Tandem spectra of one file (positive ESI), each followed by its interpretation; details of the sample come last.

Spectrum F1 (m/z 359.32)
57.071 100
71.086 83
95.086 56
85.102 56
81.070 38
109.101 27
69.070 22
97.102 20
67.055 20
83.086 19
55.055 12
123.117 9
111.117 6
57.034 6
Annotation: Small ions: 95.086 C7H11+, 71.086 C5H11+, 57.071 C4H9+. RT = 403 s

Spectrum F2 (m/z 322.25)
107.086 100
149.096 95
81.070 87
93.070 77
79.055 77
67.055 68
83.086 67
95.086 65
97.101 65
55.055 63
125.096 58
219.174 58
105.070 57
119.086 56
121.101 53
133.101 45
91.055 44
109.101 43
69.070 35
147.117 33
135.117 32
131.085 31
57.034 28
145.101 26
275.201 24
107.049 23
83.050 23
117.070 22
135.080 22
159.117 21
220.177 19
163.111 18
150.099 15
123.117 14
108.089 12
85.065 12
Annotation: Small ions: 107.086 C8H11+, 93.070 C7H9+, 81.070 C6H9+. RT = 408 s

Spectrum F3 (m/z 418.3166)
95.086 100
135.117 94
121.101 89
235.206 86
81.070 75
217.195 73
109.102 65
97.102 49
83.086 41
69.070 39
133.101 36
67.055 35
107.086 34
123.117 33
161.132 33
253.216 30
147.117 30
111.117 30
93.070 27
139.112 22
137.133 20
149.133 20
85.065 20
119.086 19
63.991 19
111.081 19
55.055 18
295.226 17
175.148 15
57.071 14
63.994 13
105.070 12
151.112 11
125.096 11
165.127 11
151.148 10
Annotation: Small ions: 135.117 C10H15+, 95.086 C7H11+, 81.070 C6H9+. RT = 411 s

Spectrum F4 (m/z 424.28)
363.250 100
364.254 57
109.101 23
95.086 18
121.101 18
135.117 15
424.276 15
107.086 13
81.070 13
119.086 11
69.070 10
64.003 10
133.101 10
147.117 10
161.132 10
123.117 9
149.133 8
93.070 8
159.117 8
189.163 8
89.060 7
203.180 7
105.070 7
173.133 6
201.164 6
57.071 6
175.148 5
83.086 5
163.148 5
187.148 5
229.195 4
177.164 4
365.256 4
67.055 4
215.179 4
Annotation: Small ions: 135.117 C10H15+, 109.101 C8H13+, 95.086 C7H11+. RT = 411 s

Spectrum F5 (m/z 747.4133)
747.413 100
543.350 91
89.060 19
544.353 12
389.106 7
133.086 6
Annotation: Small ions: 133.086 C6H13O3+, 89.060 C4H9O2+. Possible markers: 89.060 (polyethylene glycol unit). RT = 421 s

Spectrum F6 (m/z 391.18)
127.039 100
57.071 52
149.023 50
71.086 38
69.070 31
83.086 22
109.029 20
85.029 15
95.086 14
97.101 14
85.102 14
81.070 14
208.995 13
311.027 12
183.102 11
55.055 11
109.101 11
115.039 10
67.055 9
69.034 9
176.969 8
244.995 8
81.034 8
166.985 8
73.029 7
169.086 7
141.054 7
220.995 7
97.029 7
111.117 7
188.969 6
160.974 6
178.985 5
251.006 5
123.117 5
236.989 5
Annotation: Small ions: 127.039 C6H7O3+, 71.086 C5H11+, 57.071 C4H9+. RT = 422 s

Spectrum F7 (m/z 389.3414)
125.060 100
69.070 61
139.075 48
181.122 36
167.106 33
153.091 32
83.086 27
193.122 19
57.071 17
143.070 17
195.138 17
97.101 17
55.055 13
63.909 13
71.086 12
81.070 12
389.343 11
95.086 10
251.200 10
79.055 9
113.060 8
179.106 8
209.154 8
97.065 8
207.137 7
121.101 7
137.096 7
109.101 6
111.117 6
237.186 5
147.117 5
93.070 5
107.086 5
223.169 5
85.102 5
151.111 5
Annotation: Small ions: 125.060 C7H9O2+, 83.086 C6H11+, 69.070 C5H9+. RT = 430 s

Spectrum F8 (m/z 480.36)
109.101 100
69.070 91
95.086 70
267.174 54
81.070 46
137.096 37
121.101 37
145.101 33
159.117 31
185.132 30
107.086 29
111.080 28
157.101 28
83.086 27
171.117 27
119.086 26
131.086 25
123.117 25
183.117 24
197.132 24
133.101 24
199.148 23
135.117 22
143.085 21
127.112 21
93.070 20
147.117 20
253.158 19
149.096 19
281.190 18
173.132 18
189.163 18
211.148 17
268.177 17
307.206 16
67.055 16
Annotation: Small ions: 109.101 C8H13+, 95.086 C7H11+, 69.070 C5H9+. RT = 432 s

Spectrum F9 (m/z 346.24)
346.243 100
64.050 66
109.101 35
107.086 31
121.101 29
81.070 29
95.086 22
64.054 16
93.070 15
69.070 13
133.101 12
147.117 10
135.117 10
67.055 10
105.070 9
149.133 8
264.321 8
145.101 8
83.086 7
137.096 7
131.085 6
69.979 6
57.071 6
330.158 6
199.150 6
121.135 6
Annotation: Small ions: 109.101 C8H13+, 107.086 C8H11+, 81.070 C6H9+. RT = 432 s

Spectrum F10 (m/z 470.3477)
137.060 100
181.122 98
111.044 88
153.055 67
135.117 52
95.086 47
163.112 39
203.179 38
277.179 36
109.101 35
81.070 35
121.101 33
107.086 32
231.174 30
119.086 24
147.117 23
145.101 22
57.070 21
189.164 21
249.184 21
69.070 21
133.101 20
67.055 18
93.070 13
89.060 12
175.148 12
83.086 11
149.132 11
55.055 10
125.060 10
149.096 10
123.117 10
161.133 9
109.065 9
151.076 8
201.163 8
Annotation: Small ions: 153.055 C8H9O3+, 135.117 C10H15+, 111.044 C6H7O2+. RT = 433 s

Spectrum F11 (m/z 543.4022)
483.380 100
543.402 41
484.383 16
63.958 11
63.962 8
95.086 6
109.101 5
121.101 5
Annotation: Small ions: 109.101 C8H13+, 95.086 C7H11+. RT = 435 s

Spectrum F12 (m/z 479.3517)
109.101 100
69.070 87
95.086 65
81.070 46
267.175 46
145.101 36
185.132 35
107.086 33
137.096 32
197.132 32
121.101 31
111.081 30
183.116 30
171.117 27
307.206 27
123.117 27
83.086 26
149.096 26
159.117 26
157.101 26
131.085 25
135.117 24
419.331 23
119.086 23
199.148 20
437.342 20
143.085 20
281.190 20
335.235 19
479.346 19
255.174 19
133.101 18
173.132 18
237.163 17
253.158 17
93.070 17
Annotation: Small ions: 109.101 C8H13+, 95.086 C7H11+, 69.070 C5H9+. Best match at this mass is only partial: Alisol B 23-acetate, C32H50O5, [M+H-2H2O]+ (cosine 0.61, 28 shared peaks). RT = 435 s

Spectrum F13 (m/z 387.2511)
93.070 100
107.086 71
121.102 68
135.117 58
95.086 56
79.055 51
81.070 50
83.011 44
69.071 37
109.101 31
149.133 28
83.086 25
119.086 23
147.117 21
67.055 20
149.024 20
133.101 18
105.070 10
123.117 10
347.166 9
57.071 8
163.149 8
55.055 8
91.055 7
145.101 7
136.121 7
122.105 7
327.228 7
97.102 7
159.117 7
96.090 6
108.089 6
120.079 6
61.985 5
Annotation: Small ions: 135.117 C10H15+, 107.086 C8H11+, 93.070 C7H9+. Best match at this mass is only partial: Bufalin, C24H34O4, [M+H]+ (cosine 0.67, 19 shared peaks). RT = 441 s

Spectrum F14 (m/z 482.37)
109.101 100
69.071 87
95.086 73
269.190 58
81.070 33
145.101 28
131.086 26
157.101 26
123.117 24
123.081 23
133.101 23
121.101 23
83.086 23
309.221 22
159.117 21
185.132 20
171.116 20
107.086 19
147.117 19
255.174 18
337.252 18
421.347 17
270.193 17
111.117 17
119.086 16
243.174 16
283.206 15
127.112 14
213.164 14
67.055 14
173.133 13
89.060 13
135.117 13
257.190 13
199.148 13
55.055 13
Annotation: Best ion formula, uncertain: C32H49O3+. The selected precursor is its M+1 isotope peak. Estimated probability 0.79. RT = 446 s

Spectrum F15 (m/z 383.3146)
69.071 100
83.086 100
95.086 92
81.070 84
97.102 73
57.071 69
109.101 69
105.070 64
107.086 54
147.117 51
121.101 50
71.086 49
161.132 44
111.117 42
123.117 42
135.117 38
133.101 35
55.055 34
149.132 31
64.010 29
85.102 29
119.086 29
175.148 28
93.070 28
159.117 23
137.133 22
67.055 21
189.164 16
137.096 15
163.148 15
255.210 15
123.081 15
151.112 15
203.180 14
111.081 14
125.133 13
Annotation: Small ions: 95.086 C7H11+, 83.086 C6H11+, 69.071 C5H9+. RT = 449 s

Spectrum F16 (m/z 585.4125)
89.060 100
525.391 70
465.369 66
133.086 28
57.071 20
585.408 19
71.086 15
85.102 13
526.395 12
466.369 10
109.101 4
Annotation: Small ions: 89.060 C4H9O2+, 71.086 C5H11+, 57.071 C4H9+. Possible markers: 89.060 (polyethylene glycol unit). RT = 451 s

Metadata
Organism: Euphorbiaceae
Mass spectrometer: Q-Exactive Plus
Preparation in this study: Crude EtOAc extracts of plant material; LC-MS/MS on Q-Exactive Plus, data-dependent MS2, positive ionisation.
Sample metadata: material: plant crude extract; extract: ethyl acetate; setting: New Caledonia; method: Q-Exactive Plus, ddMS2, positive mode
Data set: New Caledonian Euphorbiaceae part2
